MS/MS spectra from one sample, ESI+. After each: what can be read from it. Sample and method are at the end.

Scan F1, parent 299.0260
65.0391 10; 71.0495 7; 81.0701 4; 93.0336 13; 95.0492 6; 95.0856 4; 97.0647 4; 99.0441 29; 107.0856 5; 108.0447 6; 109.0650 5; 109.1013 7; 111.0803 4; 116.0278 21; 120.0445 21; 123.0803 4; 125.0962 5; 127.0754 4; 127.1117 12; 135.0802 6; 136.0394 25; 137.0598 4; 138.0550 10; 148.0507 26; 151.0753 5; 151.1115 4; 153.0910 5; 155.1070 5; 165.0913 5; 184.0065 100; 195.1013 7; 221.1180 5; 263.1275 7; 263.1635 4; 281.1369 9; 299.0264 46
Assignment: Likely formula C10H10N4O3S2 ([M+H]+, ion C10H11N4O3S2+). Likely class: Benzene and substituted derivatives. Observed at 2.4 min.
Possible structures for C10H10N4O3S2 [M+H]+ (probability): Cc1nnc(NS(=O)(=O)c2ccc(NC=O)cc2)s1 (in silico) (0.15) | not listed (0.85)
Assigned peaks: 65.0391: C5H5+ | 71.0495: C4H7O+ | 93.0336: C6H5O+ | 95.0492: C6H7O+ | 95.0856: C7H11+ | 97.0647: C6H9O+ | 99.0441: C5H7O2+ | 107.0856: C8H11+ | 108.0447: C6H6NO+ | 109.0650: C7H9O+ | 111.0803: C7H11O+ | 116.0278: C3H6N3S+ | 120.0445: C7H6NO+ | 136.0394: C7H6NO2+ | 138.0550: C7H8NO2+ | 148.0507: C7H6N3O+ | 184.0065: C7H6NO3S+ | 299.0264: C10H11N4O3S2+ precursor

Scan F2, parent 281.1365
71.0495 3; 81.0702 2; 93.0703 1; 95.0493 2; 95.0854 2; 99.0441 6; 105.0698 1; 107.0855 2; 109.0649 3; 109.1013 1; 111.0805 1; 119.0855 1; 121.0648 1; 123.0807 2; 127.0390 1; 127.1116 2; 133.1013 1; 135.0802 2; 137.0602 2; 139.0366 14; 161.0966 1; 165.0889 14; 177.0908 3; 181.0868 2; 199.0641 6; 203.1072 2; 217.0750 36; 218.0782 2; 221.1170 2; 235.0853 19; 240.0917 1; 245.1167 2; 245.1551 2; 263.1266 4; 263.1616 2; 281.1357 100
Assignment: Tentative composition C13H22NaO5+. This ion alone may not settle the call. Observed at 2.3 min.

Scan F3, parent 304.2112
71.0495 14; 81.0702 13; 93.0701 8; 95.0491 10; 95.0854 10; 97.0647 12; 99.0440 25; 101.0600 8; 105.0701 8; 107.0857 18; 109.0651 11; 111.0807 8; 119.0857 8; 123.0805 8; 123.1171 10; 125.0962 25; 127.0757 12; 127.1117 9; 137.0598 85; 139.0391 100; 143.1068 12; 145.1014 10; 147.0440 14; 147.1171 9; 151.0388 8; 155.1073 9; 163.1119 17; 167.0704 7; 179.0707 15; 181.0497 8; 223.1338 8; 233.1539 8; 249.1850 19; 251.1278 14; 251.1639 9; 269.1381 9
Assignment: Tentative composition C15H30NO5+. A better scan would help confirm this. Observed at 2.4 min.
Assigned peaks: 71.0495: C4H7O+ | 81.0702: C6H9+ | 93.0701: C7H9+ | 95.0491: C6H7O+ | 95.0854: C7H11+ | 97.0647: C6H9O+ | 99.0440: C5H7O2+ | 101.0600: C5H9O2+ | 105.0701: C8H9+ | 107.0857: C8H11+ | 109.0651: C7H9O+ | 111.0807: C7H11O+ | 119.0857: C9H11+ | 123.1171: C9H15+ | 127.0757: C7H11O2+ | 127.1117: C8H15O+ | 137.0598: C8H9O2+ | 139.0391: C7H7O3+ | 143.1068: C8H15O2+ | 145.1014: C11H13+ | 147.0440: C9H7O2+ | 147.1171: C11H15+ | 151.0388: C8H7O3+ | 155.1073: C9H15O2+ | 163.1119: C11H15O+ | 167.0704: C9H11O3+ | 223.1338: C13H19O3+ loss of C2H11NO2 | 233.1539: C15H21O2+ loss of H9NO3 | 251.1639: C15H23O3+ loss of 2 H2O + NH3

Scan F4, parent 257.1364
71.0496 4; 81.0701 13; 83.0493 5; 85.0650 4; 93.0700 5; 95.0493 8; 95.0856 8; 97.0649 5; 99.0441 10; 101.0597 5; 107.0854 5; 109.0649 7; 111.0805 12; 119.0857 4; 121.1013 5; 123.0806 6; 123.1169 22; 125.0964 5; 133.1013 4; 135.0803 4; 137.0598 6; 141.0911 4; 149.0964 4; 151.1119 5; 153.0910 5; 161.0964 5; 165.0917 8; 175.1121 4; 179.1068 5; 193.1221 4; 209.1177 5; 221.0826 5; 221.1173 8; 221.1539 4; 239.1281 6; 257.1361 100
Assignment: Likely formula C11H22O5 ([M+Na]+, ion C11H22NaO5+). This ion alone may not settle the call. Observed at 2.3 min.
Assigned peaks: 71.0496: C4H7O+ | 81.0701: C6H9+ | 83.0493: C5H7O+ | 85.0650: C5H9O+ | 93.0700: C7H9+ | 95.0493: C6H7O+ | 95.0856: C7H11+ | 97.0649: C6H9O+ | 99.0441: C5H7O2+ | 101.0597: C5H9O2+ | 107.0854: C8H11+ | 109.0649: C7H9O+ | 111.0805: C7H11O+ | 119.0857: C9H11+ | 123.1169: C9H15+ | 135.0803: C9H11O+ | 137.0598: C8H9O2+ | 141.0911: C8H13O2+ | 149.0964: C10H13O+ | 151.1119: C10H15O+ | 153.0910: C9H13O2+ | 161.0964: C11H13O+ loss of H9NaO4 | 165.0917: C10H13O2+ loss of CH9NaO3 | 179.1068: C11H15O2+ loss of H7NaO3 | 257.1361: C11H22NaO5+ precursor

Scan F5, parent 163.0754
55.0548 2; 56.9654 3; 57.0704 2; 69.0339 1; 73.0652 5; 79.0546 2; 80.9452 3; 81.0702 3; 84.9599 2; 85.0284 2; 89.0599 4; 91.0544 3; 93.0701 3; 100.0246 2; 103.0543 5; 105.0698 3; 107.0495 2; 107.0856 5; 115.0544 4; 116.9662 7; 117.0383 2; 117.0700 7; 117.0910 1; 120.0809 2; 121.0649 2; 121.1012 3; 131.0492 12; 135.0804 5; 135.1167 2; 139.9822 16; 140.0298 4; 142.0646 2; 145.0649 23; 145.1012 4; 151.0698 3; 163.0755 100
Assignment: Neutral losses: H2O to 145.0649, CH4O to 131.0492, CH2O2 to 117.0700, C2H4O2 to 103.0543. By mass alone: 117.0700 C9H9+, 115.0544 C9H7+, 107.0856 C8H11+, 107.0495 C7H7O+, 105.0698 C8H9+, 103.0543 C8H7+, 93.0701 C7H9+, 91.0544 C7H7+, 85.0284 C4H5O2+, 81.0702 C6H9+, 79.0546 C6H7+, 69.0339 C4H5O+, 57.0704 C4H9+, 55.0548 C4H7+. Formula: undetermined. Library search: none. Observed at 2.3 min.

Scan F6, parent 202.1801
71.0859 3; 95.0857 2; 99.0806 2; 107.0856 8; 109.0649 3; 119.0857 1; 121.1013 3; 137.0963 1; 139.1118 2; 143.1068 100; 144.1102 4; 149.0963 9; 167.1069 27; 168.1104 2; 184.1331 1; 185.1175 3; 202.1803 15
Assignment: Likely Hexanoylcholine, CCCCCC(=O)OCC[N+](C)(C)C (C11H24NO2, [M]+). Likely class: Organonitrogen compounds. Observed at 2.3 min.
Possible structures for C11H24NO2 [M]+ (probability): Hexanoylcholine, CCCCCC(=O)OCC[N+](C)(C)C (0.72) | not listed (0.28)
Assigned peaks: 107.0856: C8H11+ loss of C3H13NO2 | 143.1068: C8H15O2+ loss of C3H9N | 202.1803: C11H24NO2+ precursor

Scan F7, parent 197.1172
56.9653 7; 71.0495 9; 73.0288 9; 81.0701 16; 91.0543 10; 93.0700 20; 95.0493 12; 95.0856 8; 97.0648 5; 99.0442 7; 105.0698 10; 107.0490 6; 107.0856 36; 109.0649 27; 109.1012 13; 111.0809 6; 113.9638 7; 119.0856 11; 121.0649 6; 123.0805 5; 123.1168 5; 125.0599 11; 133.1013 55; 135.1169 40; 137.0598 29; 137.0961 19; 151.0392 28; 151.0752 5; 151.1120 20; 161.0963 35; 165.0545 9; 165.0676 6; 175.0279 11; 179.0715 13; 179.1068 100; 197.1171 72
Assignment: Likely Loliolide, CC1(C)CC(O)CC2(C)OC(=O)C=C12 (C11H16O3, [M+H]+). Likely class: Benzofurans. Observed at 2.4 min.
Possible structures for C11H16O3 [M+H]+ (probability): Loliolide, CC1(C)CC(O)CC2(C)OC(=O)C=C12 (0.81) | not listed (0.19)
Assigned peaks: 71.0495: C4H7O+ | 73.0288: C3H5O2+ | 81.0701: C6H9+ | 91.0543: C7H7+ | 93.0700: C7H9+ | 95.0493: C6H7O+ | 95.0856: C7H11+ | 97.0648: C6H9O+ | 99.0442: C5H7O2+ loss of C6H10O | 105.0698: C8H9+ loss of C3H8O3 | 107.0490: C7H7O+ loss of C4H10O2 | 107.0856: C8H11+ loss of C3H6O3 | 109.0649: C7H9O+ loss of C4H8O2 | 109.1012: C8H13+ loss of C3H4O3 | 111.0809: C7H11O+ loss of C4H6O2 | 119.0856: C9H11+ loss of C2H6O3 | 121.0649: C8H9O+ loss of C3H8O2 | 123.1168: C9H15+ loss of C2H2O3 | 125.0599: C7H9O2+ loss of C4H8O | 135.1169: C10H15+ loss of CH2O3 | 137.0598: C8H9O2+ loss of C3H8O | 137.0961: C9H13O+ loss of C2H4O2 | 151.0752: C9H11O2+ loss of C2H6O | 151.1120: C10H15O+ loss of CH2O2 | 161.0963: C11H13O+ loss of 2 H2O | 179.1068: C11H15O2+ loss of H2O | 197.1171: C11H17O3+ precursor

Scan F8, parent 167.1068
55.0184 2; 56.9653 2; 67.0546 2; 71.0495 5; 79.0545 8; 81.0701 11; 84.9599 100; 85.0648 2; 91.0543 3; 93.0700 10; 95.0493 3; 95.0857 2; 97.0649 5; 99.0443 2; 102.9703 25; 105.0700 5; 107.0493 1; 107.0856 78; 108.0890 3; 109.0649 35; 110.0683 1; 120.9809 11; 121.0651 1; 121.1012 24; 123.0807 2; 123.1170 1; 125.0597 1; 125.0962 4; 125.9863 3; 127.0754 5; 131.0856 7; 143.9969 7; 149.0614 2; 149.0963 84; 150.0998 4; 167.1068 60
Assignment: Composition C10H15O2+; not identified further. May be an in-source fragment. Observed at 2.3 min.
Assigned peaks: 71.0495: C4H7O+ loss of C6H8O | 79.0545: C6H7+ loss of C4H8O2 | 81.0701: C6H9+ loss of C4H6O2 | 93.0700: C7H9+ loss of C3H6O2 | 97.0649: C6H9O+ loss of C4H6O | 105.0700: C8H9+ loss of C2H6O2 | 107.0856: C8H11+ loss of C2H4O2 | 109.0649: C7H9O+ loss of C3H6O | 127.0754: C7H11O2+ loss of C3H4 | 131.0856: C10H11+ loss of 2 H2O | 149.0963: C10H13O+ loss of H2O | 167.1068: C10H15O2+ precursor

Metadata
Organism or sample type: Homo sapiens
Mass spectrometer: Q Exactive
Clinical group: healthy
Material: nasal cavity
Method: C18 positive ESI, Q Exactive
Extract: ethanol-water (9:1)
Dataset: Amerindians UrbanizationGradient
Repository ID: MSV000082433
